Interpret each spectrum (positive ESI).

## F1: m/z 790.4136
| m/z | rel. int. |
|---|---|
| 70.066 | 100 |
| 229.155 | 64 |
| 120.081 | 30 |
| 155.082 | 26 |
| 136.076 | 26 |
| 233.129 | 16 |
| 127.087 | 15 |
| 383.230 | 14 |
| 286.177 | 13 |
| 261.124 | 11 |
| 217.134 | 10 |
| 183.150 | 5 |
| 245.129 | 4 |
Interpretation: Tentatively CCC(C)C(NC(=O)C1CCCN1C(=O)CNC(=O)C1CCCN1C(=O)C(Cc1ccccc1)NC(=O)C1CCCN1C(=O)C(N)Cc1ccc(O)cc1)C(=O)O or a related isomer (C41H55N7O9, [M+H]+). Confidence 0.70. Elutes at 359 s.
Structure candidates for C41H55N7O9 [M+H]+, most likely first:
- CCC(C)C(NC(=O)C1CCCN1C(=O)CNC(=O)C1CCCN1C(=O)C(Cc1ccccc1)NC(=O)C1CCCN1C(=O)C(N)Cc1ccc(O)cc1)C(=O)O 0.70
- CC(C)CC(NC(=O)C1CCCN1C(=O)CNC(=O)C1CCCN1C(=O)C(Cc1ccccc1)NC(=O)C1CCCN1C(=O)C(N)Cc1ccc(O)cc1)C(=O)O (in silico) 0.03
- something else 0.27
Fragment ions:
- 261.124 = C14H17N2O3+
- 245.129 = C14H17N2O2+
- 233.129 = C13H17N2O2+
- 229.155 = C11H21N2O3+
- 217.134 = C13H17N2O+
- 183.150 = C10H19N2O+
- 155.082 = C7H11N2O2+
- 136.076 = C8H10NO+
- 127.087 = C6H11N2O+
- 120.081 = C8H10N+
- 70.066 = C4H8N+

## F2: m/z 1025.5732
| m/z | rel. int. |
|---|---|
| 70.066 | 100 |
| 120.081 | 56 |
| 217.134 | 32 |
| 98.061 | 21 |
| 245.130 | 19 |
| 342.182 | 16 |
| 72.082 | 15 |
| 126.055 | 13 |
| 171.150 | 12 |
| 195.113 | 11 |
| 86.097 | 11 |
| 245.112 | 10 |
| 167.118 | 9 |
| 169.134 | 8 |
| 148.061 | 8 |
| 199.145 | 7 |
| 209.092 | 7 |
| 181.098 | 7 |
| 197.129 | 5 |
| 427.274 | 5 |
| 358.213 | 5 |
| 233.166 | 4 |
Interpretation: Ion formula probably C50H77N10O13+. Confidence 0.75. Elutes at 359 s.
Fragment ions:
- 245.130 = C14H17N2O2+
- 233.166 = C14H21N2O+
- 217.134 = C13H17N2O+
- 199.145 = C10H19N2O2+
- 197.129 = C10H17N2O2+
- 195.113 = C10H15N2O2+
- 181.098 = C9H13N2O2+
- 171.150 = C9H19N2O+
- 169.134 = C9H17N2O+
- 167.118 = C9H15N2O+
- 148.061 = C5H10NO4+
- 126.055 = C6H8NO2+
- 120.081 = C8H10N+
- 98.061 = C5H8NO+
- 86.097 = C5H12N+
- 72.082 = C4H10N+
- 70.066 = C4H8N+

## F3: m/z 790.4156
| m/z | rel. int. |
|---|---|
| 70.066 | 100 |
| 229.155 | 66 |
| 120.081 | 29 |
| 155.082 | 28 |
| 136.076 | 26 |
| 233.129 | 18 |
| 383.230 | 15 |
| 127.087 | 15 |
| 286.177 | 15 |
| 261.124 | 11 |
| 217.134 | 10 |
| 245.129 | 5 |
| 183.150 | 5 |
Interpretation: Tentatively CCC(C)C(NC(=O)C1CCCN1C(=O)CNC(=O)C1CCCN1C(=O)C(Cc1ccccc1)NC(=O)C1CCCN1C(=O)C(N)Cc1ccc(O)cc1)C(=O)O or a related isomer (C41H55N7O9, [M+H]+). Confidence 0.70. Elutes at 360 s.
Structure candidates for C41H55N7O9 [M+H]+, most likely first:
- CCC(C)C(NC(=O)C1CCCN1C(=O)CNC(=O)C1CCCN1C(=O)C(Cc1ccccc1)NC(=O)C1CCCN1C(=O)C(N)Cc1ccc(O)cc1)C(=O)O 0.70
- CC(C)CC(NC(=O)C1CCCN1C(=O)CNC(=O)C1CCCN1C(=O)C(Cc1ccccc1)NC(=O)C1CCCN1C(=O)C(N)Cc1ccc(O)cc1)C(=O)O (in silico) 0.03
- something else 0.27
Fragment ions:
- 261.124 = C14H17N2O3+
- 245.129 = C14H17N2O2+
- 233.129 = C13H17N2O2+
- 229.155 = C11H21N2O3+
- 217.134 = C13H17N2O+
- 183.150 = C10H19N2O+
- 155.082 = C7H11N2O2+
- 136.076 = C8H10NO+
- 127.087 = C6H11N2O+
- 120.081 = C8H10N+
- 70.066 = C4H8N+

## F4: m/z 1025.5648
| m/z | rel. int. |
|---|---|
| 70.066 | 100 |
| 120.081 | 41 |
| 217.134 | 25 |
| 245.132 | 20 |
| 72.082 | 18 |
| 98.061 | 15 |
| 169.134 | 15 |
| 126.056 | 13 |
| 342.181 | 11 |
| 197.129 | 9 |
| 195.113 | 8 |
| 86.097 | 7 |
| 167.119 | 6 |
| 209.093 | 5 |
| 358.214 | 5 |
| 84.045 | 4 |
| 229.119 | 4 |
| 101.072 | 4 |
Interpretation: Ion formula probably C50H77N10O13+. Confidence 0.75. Elutes at 360 s.
Fragment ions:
- 217.134 = C13H17N2O+
- 209.093 = C10H13N2O3+
- 197.129 = C10H17N2O2+
- 195.113 = C10H15N2O2+
- 169.134 = C9H17N2O+
- 167.119 = C9H15N2O+
- 126.056 = C6H8NO2+
- 120.081 = C8H10N+
- 101.072 = C4H9N2O+
- 98.061 = C5H8NO+
- 86.097 = C5H12N+
- 84.045 = C4H6NO+
- 72.082 = C4H10N+
- 70.066 = C4H8N+

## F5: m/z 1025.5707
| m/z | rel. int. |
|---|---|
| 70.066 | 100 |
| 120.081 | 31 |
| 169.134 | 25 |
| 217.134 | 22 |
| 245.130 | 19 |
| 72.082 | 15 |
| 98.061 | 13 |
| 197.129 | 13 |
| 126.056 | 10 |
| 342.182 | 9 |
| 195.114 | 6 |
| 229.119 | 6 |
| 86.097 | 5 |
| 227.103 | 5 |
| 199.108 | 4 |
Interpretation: Ion formula probably C50H77N10O13+. Confidence 0.75. Elutes at 362 s.
Fragment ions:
- 245.130 = C14H17N2O2+
- 229.119 = C10H17N2O4+
- 217.134 = C13H17N2O+
- 199.108 = C9H15N2O3+
- 197.129 = C10H17N2O2+
- 195.114 = C10H15N2O2+
- 169.134 = C9H17N2O+
- 126.056 = C6H8NO2+
- 120.081 = C8H10N+
- 98.061 = C5H8NO+
- 86.097 = C5H12N+
- 72.082 = C4H10N+
- 70.066 = C4H8N+

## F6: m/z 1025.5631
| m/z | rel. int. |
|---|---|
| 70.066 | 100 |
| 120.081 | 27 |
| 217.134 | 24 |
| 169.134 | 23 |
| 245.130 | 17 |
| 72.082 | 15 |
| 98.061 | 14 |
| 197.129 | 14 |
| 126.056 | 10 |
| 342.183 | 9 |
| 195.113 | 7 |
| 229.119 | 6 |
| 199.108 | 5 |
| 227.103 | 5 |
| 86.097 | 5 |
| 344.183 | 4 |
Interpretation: Ion formula probably C50H77N10O13+. Confidence 0.75. Elutes at 362 s.
Fragment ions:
- 342.183 = C19H24N3O3+
- 245.130 = C14H17N2O2+
- 217.134 = C13H17N2O+
- 199.108 = C9H15N2O3+
- 197.129 = C10H17N2O2+
- 195.113 = C10H15N2O2+
- 169.134 = C9H17N2O+
- 126.056 = C6H8NO2+
- 120.081 = C8H10N+
- 98.061 = C5H8NO+
- 86.097 = C5H12N+
- 72.082 = C4H10N+
- 70.066 = C4H8N+

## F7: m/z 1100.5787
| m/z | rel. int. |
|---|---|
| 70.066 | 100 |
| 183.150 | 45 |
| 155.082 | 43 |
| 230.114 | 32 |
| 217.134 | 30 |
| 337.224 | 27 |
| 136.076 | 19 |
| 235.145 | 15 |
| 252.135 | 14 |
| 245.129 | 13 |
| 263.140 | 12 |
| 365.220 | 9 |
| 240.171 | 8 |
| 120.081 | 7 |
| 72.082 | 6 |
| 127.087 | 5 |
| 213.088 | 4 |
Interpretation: Tentatively CCC(C)C(NC(=O)C1CCCN1C(=O)CNC(=O)C1CCCN1C(=O)C(Cc1ccccc1)NC(=O)C1CCCN1C(=O)C(Cc1ccc(O)cc1)NC(=O)C(N)C(C)C)C(=O)N1CCCC1C(=O)NC(CC(N)=O)C(=O)O or a related isomer (C55H77N11O13, [M+H]+). Confidence 0.56. Elutes at 363 s.
Structure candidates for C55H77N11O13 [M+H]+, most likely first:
- CCC(C)C(NC(=O)C1CCCN1C(=O)CNC(=O)C1CCCN1C(=O)C(Cc1ccccc1)NC(=O)C1CCCN1C(=O)C(Cc1ccc(O)cc1)NC(=O)C(N)C(C)C)C(=O)N1CCCC1C(=O)NC(CC(N)=O)C(=O)O 0.56
- something else 0.44
Fragment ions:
- 263.140 = C14H19N2O3+
- 252.135 = C12H18N3O3+
- 245.129 = C14H17N2O2+
- 240.171 = C12H22N3O2+
- 235.145 = C13H19N2O2+
- 217.134 = C13H17N2O+
- 183.150 = C10H19N2O+
- 155.082 = C7H11N2O2+
- 136.076 = C8H10NO+
- 127.087 = C6H11N2O+
- 120.081 = C8H10N+
- 72.082 = C4H10N+
- 70.066 = C4H8N+

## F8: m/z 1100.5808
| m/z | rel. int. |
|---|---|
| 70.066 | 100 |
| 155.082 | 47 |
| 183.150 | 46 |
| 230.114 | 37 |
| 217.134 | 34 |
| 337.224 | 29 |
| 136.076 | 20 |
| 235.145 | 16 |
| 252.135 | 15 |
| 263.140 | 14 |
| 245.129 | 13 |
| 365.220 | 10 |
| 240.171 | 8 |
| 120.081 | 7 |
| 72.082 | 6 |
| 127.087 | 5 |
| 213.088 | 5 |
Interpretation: Tentatively CCC(C)C(NC(=O)C1CCCN1C(=O)CNC(=O)C1CCCN1C(=O)C(Cc1ccccc1)NC(=O)C1CCCN1C(=O)C(Cc1ccc(O)cc1)NC(=O)C(N)C(C)C)C(=O)N1CCCC1C(=O)NC(CC(N)=O)C(=O)O or a related isomer (C55H77N11O13, [M+H]+). Confidence 0.56. Elutes at 363 s.
Structure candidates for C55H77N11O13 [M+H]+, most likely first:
- CCC(C)C(NC(=O)C1CCCN1C(=O)CNC(=O)C1CCCN1C(=O)C(Cc1ccccc1)NC(=O)C1CCCN1C(=O)C(Cc1ccc(O)cc1)NC(=O)C(N)C(C)C)C(=O)N1CCCC1C(=O)NC(CC(N)=O)C(=O)O 0.56
- something else 0.44
Fragment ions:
- 263.140 = C14H19N2O3+
- 252.135 = C12H18N3O3+
- 245.129 = C14H17N2O2+
- 240.171 = C12H22N3O2+
- 235.145 = C13H19N2O2+
- 217.134 = C13H17N2O+
- 183.150 = C10H19N2O+
- 155.082 = C7H11N2O2+
- 136.076 = C8H10NO+
- 127.087 = C6H11N2O+
- 120.081 = C8H10N+
- 72.082 = C4H10N+
- 70.066 = C4H8N+

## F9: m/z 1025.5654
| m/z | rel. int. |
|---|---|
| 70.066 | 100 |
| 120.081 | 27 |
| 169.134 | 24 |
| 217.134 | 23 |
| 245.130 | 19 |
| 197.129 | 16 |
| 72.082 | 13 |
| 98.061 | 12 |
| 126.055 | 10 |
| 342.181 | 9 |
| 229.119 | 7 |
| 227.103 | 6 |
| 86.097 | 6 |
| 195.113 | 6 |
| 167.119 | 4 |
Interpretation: Ion formula probably C50H77N10O13+. Confidence 0.75. Elutes at 363 s.
Fragment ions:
- 245.130 = C14H17N2O2+
- 217.134 = C13H17N2O+
- 197.129 = C10H17N2O2+
- 195.113 = C10H15N2O2+
- 169.134 = C9H17N2O+
- 167.119 = C9H15N2O+
- 126.055 = C6H8NO2+
- 120.081 = C8H10N+
- 98.061 = C5H8NO+
- 86.097 = C5H12N+
- 72.082 = C4H10N+
- 70.066 = C4H8N+

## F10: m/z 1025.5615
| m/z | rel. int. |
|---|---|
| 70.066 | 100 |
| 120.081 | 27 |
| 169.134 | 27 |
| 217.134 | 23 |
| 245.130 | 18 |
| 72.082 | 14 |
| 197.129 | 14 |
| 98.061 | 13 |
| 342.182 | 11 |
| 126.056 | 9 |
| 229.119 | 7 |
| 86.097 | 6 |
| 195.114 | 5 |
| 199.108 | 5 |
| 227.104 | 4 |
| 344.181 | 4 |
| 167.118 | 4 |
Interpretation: Ion formula probably C50H77N10O13+. Confidence 0.75. Elutes at 364 s.
Fragment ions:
- 245.130 = C14H17N2O2+
- 229.119 = C10H17N2O4+
- 217.134 = C13H17N2O+
- 199.108 = C9H15N2O3+
- 197.129 = C10H17N2O2+
- 195.114 = C10H15N2O2+
- 169.134 = C9H17N2O+
- 167.118 = C9H15N2O+
- 126.056 = C6H8NO2+
- 120.081 = C8H10N+
- 98.061 = C5H8NO+
- 86.097 = C5H12N+
- 72.082 = C4H10N+
- 70.066 = C4H8N+

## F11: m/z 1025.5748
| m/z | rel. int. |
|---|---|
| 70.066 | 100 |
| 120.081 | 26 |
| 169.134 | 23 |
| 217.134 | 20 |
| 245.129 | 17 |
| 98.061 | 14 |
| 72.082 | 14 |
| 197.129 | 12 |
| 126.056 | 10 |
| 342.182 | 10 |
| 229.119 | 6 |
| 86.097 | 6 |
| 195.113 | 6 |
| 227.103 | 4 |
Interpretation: Ion formula probably C50H77N10O13+. A better scan would help confirm this. Confidence 0.74. Elutes at 364 s.
Fragment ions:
- 245.129 = C14H17N2O2+
- 217.134 = C13H17N2O+
- 197.129 = C10H17N2O2+
- 195.113 = C10H15N2O2+
- 169.134 = C9H17N2O+
- 126.056 = C6H8NO2+
- 120.081 = C8H10N+
- 98.061 = C5H8NO+
- 86.097 = C5H12N+
- 72.082 = C4H10N+
- 70.066 = C4H8N+

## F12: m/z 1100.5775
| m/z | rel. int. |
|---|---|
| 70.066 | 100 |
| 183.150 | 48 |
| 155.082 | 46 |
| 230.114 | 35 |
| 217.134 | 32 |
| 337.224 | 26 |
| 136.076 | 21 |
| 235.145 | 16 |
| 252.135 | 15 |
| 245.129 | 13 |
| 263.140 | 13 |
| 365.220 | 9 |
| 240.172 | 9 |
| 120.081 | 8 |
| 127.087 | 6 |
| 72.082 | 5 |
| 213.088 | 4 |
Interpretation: Tentatively CCC(C)C(NC(=O)C1CCCN1C(=O)CNC(=O)C1CCCN1C(=O)C(Cc1ccccc1)NC(=O)C1CCCN1C(=O)C(Cc1ccc(O)cc1)NC(=O)C(N)C(C)C)C(=O)N1CCCC1C(=O)NC(CC(N)=O)C(=O)O or a related isomer (C55H77N11O13, [M+H]+). Likely class: Carboxylic acids and derivatives. Confidence 0.56. Elutes at 365 s.
Structure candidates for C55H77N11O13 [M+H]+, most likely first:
- CCC(C)C(NC(=O)C1CCCN1C(=O)CNC(=O)C1CCCN1C(=O)C(Cc1ccccc1)NC(=O)C1CCCN1C(=O)C(Cc1ccc(O)cc1)NC(=O)C(N)C(C)C)C(=O)N1CCCC1C(=O)NC(CC(N)=O)C(=O)O 0.56
- something else 0.44
Fragment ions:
- 263.140 = C14H19N2O3+
- 252.135 = C12H18N3O3+
- 245.129 = C14H17N2O2+
- 240.172 = C12H22N3O2+
- 235.145 = C13H19N2O2+
- 217.134 = C13H17N2O+
- 183.150 = C10H19N2O+
- 155.082 = C7H11N2O2+
- 136.076 = C8H10NO+
- 127.087 = C6H11N2O+
- 120.081 = C8H10N+
- 72.082 = C4H10N+
- 70.066 = C4H8N+

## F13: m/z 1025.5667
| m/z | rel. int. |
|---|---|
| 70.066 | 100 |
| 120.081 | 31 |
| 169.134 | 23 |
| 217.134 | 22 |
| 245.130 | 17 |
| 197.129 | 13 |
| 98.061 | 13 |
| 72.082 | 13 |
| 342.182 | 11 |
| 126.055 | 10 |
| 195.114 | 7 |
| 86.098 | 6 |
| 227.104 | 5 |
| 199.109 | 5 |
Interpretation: Ion formula probably C50H77N10O13+. Confidence 0.75. Elutes at 365 s.
Fragment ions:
- 245.130 = C14H17N2O2+
- 217.134 = C13H17N2O+
- 199.109 = C9H15N2O3+
- 197.129 = C10H17N2O2+
- 195.114 = C10H15N2O2+
- 169.134 = C9H17N2O+
- 126.055 = C6H8NO2+
- 120.081 = C8H10N+
- 98.061 = C5H8NO+
- 86.098 = C5H12N+
- 72.082 = C4H10N+
- 70.066 = C4H8N+

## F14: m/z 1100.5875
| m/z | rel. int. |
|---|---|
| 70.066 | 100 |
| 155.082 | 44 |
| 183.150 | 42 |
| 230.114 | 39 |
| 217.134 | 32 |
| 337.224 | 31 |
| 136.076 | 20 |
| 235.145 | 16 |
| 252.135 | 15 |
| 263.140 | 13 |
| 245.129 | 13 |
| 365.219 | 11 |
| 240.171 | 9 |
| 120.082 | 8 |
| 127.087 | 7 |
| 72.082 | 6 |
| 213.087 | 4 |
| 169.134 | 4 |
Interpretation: Ion formula C55H78N11O13+; adduct and structure open. A better scan would help confirm this. Confidence 0.92. Elutes at 366 s.
Fragment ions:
- 263.140 = C14H19N2O3+
- 252.135 = C12H18N3O3+
- 245.129 = C14H17N2O2+
- 240.171 = C12H22N3O2+
- 235.145 = C13H19N2O2+
- 217.134 = C13H17N2O+
- 213.087 = C9H13N2O4+
- 183.150 = C10H19N2O+
- 169.134 = C9H17N2O+
- 155.082 = C7H11N2O2+
- 136.076 = C8H10NO+
- 127.087 = C6H11N2O+
- 120.082 = C8H10N+
- 72.082 = C4H10N+
- 70.066 = C4H8N+

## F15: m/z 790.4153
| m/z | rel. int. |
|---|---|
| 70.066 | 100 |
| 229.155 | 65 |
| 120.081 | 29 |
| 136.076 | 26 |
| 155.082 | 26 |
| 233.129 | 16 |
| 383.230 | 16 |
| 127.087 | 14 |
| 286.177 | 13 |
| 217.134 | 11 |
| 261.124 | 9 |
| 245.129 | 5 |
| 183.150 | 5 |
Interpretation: Tentatively CCC(C)C(NC(=O)C1CCCN1C(=O)CNC(=O)C1CCCN1C(=O)C(Cc1ccccc1)NC(=O)C1CCCN1C(=O)C(N)Cc1ccc(O)cc1)C(=O)O or a related isomer (C41H55N7O9, [M+H]+). Confidence 0.70. Elutes at 366 s.
Structure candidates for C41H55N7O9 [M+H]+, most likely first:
- CCC(C)C(NC(=O)C1CCCN1C(=O)CNC(=O)C1CCCN1C(=O)C(Cc1ccccc1)NC(=O)C1CCCN1C(=O)C(N)Cc1ccc(O)cc1)C(=O)O 0.70
- CC(C)CC(NC(=O)C1CCCN1C(=O)CNC(=O)C1CCCN1C(=O)C(Cc1ccccc1)NC(=O)C1CCCN1C(=O)C(N)Cc1ccc(O)cc1)C(=O)O (in silico) 0.03
- something else 0.27
Fragment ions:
- 261.124 = C14H17N2O3+
- 245.129 = C14H17N2O2+
- 233.129 = C13H17N2O2+
- 229.155 = C11H21N2O3+
- 217.134 = C13H17N2O+
- 183.150 = C10H19N2O+
- 155.082 = C7H11N2O2+
- 136.076 = C8H10NO+
- 127.087 = C6H11N2O+
- 120.081 = C8H10N+
- 70.066 = C4H8N+

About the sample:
Organism or sample type: Akkermansia muciniphila
Acquired on: Q Exactive
This injection: treatment: chemical mixture added; extract: methanol-water 1:1; method: C18 reverse phase, positive ESI, Q Exactive; strain: ATCC BAA-835; time: 6 h
Title: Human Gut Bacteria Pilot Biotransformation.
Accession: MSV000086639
